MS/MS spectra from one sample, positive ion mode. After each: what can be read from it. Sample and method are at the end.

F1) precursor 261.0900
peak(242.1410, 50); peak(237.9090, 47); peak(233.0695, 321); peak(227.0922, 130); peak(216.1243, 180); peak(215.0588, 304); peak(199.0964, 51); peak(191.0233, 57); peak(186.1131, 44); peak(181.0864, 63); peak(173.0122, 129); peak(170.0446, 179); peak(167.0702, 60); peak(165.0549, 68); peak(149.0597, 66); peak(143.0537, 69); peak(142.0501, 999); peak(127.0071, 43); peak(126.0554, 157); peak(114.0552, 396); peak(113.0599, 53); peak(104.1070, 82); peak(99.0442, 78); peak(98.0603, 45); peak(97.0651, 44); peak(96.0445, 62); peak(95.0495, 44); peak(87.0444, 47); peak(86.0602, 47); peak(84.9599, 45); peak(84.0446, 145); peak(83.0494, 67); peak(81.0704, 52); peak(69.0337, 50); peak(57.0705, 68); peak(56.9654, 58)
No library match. Formula: undetermined. By mass alone: 142.0501 C6H8NO3+, 114.0552 C5H8NO2+, 104.1070 C5H14NO+, 84.0446 C4H6NO+, 57.0705 C4H9+. Retention time: 0.5 min.

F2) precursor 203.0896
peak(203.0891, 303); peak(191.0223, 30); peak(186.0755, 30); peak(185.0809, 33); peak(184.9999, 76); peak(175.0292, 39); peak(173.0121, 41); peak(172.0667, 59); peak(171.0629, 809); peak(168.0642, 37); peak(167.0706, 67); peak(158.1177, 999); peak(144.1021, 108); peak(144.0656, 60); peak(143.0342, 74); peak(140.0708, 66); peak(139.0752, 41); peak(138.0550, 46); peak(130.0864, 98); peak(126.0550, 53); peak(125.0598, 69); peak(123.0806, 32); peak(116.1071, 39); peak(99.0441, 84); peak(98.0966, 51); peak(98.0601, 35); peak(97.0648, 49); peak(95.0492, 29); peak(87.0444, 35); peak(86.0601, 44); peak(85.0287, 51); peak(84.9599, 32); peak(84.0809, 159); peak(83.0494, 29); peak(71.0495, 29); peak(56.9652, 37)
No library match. Formula: undetermined. Mass differences fit CH4O to 171.0629. By mass alone: 144.0656 C6H10NO3+, 98.0966 C6H12N+, 84.0809 C5H10N+. Possible markers: 84.0809 (lysine or pipecolate immonium). Retention time: 0.5 min.

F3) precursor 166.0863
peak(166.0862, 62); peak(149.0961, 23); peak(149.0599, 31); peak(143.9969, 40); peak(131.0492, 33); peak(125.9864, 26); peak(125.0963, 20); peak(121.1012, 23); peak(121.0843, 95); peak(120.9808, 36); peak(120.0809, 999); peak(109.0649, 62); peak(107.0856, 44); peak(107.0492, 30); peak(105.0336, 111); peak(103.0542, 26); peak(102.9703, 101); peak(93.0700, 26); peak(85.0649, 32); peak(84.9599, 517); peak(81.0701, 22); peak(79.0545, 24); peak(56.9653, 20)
[M+H]+ of C9H11NO2, probably Phenylalanine, NC(Cc1ccccc1)C(=O)O. (p = 0.82). Retention time: 0.5 min.
Candidates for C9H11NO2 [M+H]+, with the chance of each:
- Phenylalanine, NC(Cc1ccccc1)C(=O)O 0.82
- none of these 0.18

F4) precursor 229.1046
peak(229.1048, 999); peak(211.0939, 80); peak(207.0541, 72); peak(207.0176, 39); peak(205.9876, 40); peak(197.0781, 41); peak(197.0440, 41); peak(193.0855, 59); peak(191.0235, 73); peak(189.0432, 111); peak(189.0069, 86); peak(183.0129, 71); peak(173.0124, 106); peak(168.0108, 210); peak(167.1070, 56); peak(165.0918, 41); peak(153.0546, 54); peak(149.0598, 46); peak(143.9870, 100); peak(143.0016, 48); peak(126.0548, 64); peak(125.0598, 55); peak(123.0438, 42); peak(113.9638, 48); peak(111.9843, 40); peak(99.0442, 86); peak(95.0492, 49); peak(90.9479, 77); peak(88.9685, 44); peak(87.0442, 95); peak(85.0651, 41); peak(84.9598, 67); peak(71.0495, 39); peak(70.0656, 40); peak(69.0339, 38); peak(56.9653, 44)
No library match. Formula: undetermined. Mass differences fit H2O to 211.0939, CH4O to 197.0781. By mass alone: 87.0442 C4H7O2+, 70.0656 C4H8N+. Possible markers: 70.0656 (proline immonium). Retention time: 0.5 min.

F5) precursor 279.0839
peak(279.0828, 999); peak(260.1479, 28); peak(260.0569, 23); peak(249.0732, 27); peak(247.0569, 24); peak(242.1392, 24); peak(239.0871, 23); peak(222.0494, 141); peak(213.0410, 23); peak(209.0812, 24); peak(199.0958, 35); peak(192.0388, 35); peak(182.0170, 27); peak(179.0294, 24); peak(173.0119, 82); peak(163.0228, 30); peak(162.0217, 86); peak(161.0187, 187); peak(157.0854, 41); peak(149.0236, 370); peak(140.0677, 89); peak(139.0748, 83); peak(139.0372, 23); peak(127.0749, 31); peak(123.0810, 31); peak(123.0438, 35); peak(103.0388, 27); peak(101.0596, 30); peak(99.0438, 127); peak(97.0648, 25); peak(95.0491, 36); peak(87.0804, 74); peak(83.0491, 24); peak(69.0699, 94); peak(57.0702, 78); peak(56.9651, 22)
Tentative composition C12H16NaO6+. This scan alone may not settle the call. (p = 0.80). Retention time: 0.5 min.

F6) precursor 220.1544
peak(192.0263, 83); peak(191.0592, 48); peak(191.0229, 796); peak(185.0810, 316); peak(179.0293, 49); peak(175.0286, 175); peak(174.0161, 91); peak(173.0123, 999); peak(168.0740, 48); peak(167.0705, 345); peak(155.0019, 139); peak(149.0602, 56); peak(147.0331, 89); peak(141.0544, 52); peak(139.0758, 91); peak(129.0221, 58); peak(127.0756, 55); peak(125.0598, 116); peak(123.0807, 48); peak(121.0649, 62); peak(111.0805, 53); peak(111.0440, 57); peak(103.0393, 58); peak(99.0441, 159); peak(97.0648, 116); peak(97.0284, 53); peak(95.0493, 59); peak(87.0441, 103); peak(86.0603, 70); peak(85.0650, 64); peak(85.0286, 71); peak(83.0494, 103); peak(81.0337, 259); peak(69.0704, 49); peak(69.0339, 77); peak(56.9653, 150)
The ion is C10H22NO4+. This scan alone may not settle the call. Much of the strong signal is not assigned to this ion. Retention time: 0.5 min.

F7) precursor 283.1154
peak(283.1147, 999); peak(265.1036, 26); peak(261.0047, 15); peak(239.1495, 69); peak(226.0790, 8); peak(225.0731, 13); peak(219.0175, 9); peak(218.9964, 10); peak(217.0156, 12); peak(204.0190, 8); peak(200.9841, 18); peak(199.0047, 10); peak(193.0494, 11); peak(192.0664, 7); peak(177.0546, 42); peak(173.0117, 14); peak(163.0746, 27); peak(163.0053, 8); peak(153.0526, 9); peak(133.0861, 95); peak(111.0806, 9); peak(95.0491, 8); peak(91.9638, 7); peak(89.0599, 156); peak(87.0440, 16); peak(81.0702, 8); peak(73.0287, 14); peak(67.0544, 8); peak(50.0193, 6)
Tentative composition C12H20NaO6+. (p = 0.52). Retention time: 0.6 min.

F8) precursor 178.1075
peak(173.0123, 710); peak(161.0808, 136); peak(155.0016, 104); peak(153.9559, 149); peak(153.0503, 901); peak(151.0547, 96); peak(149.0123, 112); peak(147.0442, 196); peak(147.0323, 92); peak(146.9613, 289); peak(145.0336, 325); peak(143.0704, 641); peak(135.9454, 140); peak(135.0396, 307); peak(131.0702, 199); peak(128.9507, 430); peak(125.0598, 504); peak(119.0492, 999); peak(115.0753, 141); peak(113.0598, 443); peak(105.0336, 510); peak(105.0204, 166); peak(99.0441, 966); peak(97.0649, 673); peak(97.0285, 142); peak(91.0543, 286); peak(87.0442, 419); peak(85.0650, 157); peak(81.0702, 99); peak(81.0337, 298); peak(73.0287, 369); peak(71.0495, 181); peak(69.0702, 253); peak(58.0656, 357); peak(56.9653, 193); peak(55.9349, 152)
The ion is C7H16NO4+. Retention time: 0.5 min.

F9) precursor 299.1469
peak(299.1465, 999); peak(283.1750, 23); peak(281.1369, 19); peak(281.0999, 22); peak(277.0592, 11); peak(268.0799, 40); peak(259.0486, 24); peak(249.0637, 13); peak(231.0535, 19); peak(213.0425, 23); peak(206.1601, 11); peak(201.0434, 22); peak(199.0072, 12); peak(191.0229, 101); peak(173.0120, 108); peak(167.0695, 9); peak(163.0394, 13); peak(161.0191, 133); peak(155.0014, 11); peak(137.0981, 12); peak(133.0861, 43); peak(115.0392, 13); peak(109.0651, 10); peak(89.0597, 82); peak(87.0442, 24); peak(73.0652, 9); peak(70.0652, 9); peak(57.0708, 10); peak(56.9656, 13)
Tentative composition C13H24NaO6+. This scan alone may not settle the call. Retention time: 0.5 min.

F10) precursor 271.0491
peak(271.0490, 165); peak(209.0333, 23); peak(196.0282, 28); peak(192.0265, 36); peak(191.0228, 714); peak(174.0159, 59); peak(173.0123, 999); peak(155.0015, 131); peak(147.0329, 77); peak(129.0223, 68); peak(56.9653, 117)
Reads as metal adduct ion. (p = 0.67). Retention time: 0.5 min.

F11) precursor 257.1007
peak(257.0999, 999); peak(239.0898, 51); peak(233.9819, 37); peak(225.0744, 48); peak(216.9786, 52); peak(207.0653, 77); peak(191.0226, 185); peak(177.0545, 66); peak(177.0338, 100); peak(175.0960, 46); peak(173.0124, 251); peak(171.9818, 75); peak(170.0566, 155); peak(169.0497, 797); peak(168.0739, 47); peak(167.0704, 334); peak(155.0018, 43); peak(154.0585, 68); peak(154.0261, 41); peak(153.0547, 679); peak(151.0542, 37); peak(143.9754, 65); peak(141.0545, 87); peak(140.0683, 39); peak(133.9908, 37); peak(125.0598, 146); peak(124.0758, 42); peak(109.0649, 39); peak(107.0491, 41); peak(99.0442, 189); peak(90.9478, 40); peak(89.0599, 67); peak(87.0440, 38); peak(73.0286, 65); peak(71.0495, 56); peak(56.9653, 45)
Tentative composition C12H17O6+. (p = 0.56). Retention time: 0.5 min.

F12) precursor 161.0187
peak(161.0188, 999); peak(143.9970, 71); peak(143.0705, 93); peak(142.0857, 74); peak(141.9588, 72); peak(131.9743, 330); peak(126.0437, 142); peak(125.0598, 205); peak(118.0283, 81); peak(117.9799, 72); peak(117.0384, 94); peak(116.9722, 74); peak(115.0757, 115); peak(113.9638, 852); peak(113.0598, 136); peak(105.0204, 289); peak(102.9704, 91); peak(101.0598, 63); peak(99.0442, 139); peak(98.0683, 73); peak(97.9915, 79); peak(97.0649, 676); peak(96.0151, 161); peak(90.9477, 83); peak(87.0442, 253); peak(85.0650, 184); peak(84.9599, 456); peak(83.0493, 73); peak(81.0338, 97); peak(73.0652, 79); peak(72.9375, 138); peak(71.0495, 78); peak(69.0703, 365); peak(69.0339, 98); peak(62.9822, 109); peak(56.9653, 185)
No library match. Formula: undetermined. Retention time: 0.5 min.

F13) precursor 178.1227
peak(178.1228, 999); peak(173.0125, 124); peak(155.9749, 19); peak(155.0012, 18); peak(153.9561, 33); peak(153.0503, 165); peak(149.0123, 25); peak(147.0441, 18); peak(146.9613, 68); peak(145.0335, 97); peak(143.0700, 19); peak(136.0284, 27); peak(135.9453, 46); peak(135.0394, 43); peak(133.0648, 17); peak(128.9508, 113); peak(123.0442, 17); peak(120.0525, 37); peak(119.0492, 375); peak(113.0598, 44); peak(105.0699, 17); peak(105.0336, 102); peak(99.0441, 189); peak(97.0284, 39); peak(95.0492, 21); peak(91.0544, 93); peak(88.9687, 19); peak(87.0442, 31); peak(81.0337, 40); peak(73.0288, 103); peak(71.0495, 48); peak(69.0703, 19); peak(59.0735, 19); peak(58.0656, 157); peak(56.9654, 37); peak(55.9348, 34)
Peaks explained: 119.0492 C8H7O+, 105.0336 C7H5O+, 58.0656 C3H8N+. [M]+ of C11H16NO, probably trimethyl(phenacyl)azanium, C[N+](C)(C)CC(=O)c1ccccc1. Retention time: 0.5 min.

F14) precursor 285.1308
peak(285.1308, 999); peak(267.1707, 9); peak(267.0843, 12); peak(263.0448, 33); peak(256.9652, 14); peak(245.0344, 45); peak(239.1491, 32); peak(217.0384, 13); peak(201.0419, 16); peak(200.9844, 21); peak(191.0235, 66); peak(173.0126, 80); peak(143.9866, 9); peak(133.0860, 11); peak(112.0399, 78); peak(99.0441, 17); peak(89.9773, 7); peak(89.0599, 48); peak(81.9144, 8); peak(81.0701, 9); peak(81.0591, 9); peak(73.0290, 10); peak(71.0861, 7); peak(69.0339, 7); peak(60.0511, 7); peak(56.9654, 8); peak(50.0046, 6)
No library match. Formula: undetermined. By mass alone: 112.0399 C5H6NO2+, 89.0599 C4H9O2+, 81.0701 C6H9+, 73.0290 C3H5O2+, 71.0861 C5H11+. Possible markers: 89.0599 (polyethylene glycol unit). Retention time: 0.5 min.

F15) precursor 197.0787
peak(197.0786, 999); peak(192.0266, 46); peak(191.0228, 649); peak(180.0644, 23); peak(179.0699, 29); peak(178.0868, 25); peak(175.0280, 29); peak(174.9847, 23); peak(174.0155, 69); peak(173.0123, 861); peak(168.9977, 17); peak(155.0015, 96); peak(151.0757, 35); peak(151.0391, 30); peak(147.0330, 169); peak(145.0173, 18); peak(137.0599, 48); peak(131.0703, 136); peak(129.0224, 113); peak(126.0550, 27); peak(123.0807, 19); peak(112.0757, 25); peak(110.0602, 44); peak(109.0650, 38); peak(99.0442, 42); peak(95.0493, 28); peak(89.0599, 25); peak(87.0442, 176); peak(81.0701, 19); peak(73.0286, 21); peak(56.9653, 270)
Tentative composition C8H14NaO4+. This scan alone may not settle the call. Much of the strong signal is not assigned to this ion. Retention time: 0.5 min.

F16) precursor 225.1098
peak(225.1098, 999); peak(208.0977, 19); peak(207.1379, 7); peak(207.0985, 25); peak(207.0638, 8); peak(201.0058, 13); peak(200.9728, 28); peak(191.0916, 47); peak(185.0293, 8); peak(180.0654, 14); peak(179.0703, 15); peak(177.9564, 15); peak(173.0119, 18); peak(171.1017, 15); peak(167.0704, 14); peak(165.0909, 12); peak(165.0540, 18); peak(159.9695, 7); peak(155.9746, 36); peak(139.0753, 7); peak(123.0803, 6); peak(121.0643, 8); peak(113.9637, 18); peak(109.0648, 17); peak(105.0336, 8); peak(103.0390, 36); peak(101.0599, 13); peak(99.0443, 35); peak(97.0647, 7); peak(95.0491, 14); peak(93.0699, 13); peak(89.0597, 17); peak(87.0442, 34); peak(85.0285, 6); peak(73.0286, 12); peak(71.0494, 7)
Assigned ions: 103.0390 C4H7O3+, 99.0443 C5H7O2+. Ion C10H18NaO4+, likely [M+Na]+ of C10H18O4; structure open. Retention time: 0.5 min.

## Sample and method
Source: Homo sapiens
Instrument: Q Exactive
Sample metadata: material: arm skin swab; method: C18 reverse phase, positive ESI, Q Exactive; extract: ethanol-water (9:1); time: day 6
